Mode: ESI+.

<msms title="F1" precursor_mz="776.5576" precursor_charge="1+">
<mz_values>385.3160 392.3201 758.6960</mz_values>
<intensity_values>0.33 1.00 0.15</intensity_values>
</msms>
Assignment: Ion formula C45H79NO7P+; adduct and structure open. Likely class: Glycerophospholipids. A better scan would help confirm this. Confidence 0.95. Observed at 1293 s.

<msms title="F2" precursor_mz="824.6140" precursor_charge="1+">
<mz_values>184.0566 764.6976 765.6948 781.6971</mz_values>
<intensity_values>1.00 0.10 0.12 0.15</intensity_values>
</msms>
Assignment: Best ion formula, uncertain: C47H87NO8P+. Observed at 1296 s.

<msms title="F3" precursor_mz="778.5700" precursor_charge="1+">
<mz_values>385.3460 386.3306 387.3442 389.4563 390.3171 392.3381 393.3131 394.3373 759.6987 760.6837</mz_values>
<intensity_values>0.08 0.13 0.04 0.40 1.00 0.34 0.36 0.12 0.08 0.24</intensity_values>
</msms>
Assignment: Ion formula C45H81NO7P+; adduct and structure open. A better scan would help confirm this. Observed at 1299 s.

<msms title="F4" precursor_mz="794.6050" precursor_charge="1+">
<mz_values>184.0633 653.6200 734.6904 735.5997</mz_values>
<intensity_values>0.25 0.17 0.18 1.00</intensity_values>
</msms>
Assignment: Best ion formula, uncertain: C46H85NO7P+. A better scan would help confirm this. Observed at 1302 s.

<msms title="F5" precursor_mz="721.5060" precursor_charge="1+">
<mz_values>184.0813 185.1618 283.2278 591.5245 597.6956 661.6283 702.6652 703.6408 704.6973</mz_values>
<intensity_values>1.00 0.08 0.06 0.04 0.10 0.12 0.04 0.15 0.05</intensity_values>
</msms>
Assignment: Best ion formula, uncertain: C38H73O12+. A better scan would help confirm this. Observed at 1302 s.

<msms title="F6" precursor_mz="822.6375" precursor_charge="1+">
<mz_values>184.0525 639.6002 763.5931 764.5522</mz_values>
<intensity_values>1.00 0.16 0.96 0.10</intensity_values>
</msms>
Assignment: Likely the lipid PC O-40:5 (C48H88NO7P, [M+H]+). A better scan would help confirm this. Confidence 0.73. Observed at 1305 s.

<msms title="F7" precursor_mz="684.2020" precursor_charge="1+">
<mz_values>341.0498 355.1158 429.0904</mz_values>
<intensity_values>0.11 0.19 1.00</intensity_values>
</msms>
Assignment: Likely siloxane background ion. A better scan would help confirm this. Confidence 0.93. Observed at 1307 s.

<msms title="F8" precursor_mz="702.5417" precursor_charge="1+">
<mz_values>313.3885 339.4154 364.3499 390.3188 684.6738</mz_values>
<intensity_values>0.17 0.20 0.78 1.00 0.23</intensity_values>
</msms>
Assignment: Best ion formula, uncertain: C39H77NO7P+. A better scan would help confirm this. Some main peaks are unassigned, so the spectrum may be mixed. Observed at 1308 s.

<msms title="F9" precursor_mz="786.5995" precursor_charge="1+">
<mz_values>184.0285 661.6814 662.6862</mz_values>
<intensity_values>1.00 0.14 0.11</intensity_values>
<ann>"C8H9O3P+•" "" ""</ann>
</msms>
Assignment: Best ion formula, uncertain: C44H85NO8P+. Likely class: Glycerophospholipids. Confidence 0.74. Observed at 1311 s.

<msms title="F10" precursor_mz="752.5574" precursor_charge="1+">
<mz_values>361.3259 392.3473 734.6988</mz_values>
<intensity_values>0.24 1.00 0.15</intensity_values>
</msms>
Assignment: Ion formula C43H79NO7P+; adduct and structure open. A better scan would help confirm this. Observed at 1315 s.

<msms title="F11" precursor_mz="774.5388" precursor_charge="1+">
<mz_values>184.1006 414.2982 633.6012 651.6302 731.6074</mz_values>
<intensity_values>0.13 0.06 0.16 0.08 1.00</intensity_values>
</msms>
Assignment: Best ion formula, uncertain: C45H77NO7P+. A better scan would help confirm this. Some main peaks are unassigned, so the spectrum may be mixed. Observed at 1317 s.

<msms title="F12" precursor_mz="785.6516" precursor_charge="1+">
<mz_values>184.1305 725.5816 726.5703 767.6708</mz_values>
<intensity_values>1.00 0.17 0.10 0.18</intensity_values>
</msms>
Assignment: Best ion formula, uncertain: C45H90N2O6P+. Some main peaks are unassigned, so the spectrum may be mixed. Observed at 1320 s.

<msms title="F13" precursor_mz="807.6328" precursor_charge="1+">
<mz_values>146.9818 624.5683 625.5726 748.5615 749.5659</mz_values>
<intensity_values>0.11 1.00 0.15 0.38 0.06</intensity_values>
<ann>"C2H5NaO4P+" "" "" "C42H80NNaO6P+" ""</ann>
</msms>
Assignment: Tentatively the lipid SM 40:2;O2 (C45H89N2O6P, [M+Na]+). Confidence 0.50. Observed at 1323 s.

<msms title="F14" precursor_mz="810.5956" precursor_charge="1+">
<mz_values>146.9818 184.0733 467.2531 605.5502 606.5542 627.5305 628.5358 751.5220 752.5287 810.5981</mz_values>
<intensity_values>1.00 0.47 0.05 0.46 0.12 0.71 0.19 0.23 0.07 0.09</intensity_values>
<ann>"C2H5NaO4P+" "" "C23H41NaO6P+" "C39H73O4+" "" "C39H72NaO4+" "" "C41H77NaO8P+" "" "C44H86NNaO8P+ precursor"</ann>
</msms>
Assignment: Ion formula C44H86NNaO8P+; adduct and structure open. A better scan would help confirm this. Confidence 0.92. Observed at 1323 s.

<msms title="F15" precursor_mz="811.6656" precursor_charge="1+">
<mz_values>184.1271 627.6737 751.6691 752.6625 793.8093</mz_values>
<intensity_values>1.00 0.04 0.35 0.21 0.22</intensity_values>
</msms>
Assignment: Best ion formula, uncertain: C47H92N2O6P+. A better scan would help confirm this. Some main peaks are unassigned, so the spectrum may be mixed. Observed at 1331 s.

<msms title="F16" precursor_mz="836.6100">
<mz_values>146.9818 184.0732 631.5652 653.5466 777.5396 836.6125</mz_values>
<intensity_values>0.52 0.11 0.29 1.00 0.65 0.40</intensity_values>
<ann>"C2H5NaO4P+" "" "" "" "C43H79NaO8P+" "C46H88NNaO8P+ precursor"</ann>
</msms>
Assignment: Tentatively the lipid PC 38:2 (C46H88NO8P, [M+Na]+). Another ion of the same compound would help confirm this. Confidence 0.64. Observed at 1347 s.

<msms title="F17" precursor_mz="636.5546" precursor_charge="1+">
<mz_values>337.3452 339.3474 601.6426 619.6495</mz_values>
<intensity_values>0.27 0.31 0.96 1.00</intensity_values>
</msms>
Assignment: Best ion formula, uncertain: C39H74NO5+. A better scan would help confirm this. Some main peaks are unassigned, so the spectrum may be mixed. Observed at 1352 s.

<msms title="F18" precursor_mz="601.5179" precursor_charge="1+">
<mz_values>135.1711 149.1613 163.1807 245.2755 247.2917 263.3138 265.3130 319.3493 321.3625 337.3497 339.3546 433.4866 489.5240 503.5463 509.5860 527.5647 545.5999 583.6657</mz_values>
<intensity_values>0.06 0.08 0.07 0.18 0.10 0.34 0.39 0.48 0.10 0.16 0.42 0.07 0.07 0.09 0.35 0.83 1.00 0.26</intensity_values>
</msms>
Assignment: Best ion formula, uncertain: C39H69O4+. A better scan would help confirm this. Observed at 1353 s.

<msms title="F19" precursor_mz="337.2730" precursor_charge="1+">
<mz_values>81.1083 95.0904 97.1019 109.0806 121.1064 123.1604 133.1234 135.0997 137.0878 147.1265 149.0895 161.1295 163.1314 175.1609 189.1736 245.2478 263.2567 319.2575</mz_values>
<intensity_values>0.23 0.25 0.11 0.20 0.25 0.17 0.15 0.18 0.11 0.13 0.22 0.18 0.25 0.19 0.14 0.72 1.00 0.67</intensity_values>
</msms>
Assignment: Best ion formula, uncertain: C21H37O3+. Observed at 1356 s.

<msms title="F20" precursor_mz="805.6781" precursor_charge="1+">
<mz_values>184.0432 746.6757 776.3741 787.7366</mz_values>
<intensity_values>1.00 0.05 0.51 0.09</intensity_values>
<ann>"" "C44H93NO5P+" "" ""</ann>
</msms>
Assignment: Best ion formula, uncertain: C45H94N2O7P+. A better scan would help confirm this. Confidence 0.73. Observed at 1361 s.

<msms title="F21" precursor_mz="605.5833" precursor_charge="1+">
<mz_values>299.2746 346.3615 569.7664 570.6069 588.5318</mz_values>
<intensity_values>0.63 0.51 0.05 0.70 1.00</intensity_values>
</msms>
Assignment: Likely inorganic or metal-containing ion. A better scan would help confirm this. Confidence 0.78. Observed at 1363 s.

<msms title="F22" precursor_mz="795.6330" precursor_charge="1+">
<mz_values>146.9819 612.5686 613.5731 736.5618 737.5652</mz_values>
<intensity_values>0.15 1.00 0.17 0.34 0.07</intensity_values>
<ann>"C2H5NaO4P+" "" "" "C41H80NNaO6P+" ""</ann>
</msms>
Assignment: Likely formula C44H89N2O6P ([M+Na]+, ion C44H89N2NaO6P+). Confidence 0.78. Observed at 1365 s.

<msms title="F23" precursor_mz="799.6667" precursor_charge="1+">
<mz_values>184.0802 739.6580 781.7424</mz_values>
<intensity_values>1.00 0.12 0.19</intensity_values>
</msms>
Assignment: Best ion formula, uncertain: C46H92N2O6P+. Another ion of the same compound would help confirm this. Observed at 1368 s.

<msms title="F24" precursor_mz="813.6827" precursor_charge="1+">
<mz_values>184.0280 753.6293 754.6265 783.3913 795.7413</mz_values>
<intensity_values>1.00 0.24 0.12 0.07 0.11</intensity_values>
<ann>"C8H9O3P+•" "C44H86N2O5P+" "" "" ""</ann>
</msms>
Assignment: Tentatively the lipid SM 42:2;O2 (C47H93N2O6P, [M+H]+). A better scan would help confirm this. Confidence 0.68. Observed at 1368 s.

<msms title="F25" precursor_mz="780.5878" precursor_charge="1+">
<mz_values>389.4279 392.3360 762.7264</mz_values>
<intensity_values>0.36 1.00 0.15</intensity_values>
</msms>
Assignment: Ion formula C45H83NO7P+; adduct and structure open. A better scan would help confirm this. Observed at 1368 s.

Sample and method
Species: Homo sapiens
MS platform: LTQ Velos ETD
Study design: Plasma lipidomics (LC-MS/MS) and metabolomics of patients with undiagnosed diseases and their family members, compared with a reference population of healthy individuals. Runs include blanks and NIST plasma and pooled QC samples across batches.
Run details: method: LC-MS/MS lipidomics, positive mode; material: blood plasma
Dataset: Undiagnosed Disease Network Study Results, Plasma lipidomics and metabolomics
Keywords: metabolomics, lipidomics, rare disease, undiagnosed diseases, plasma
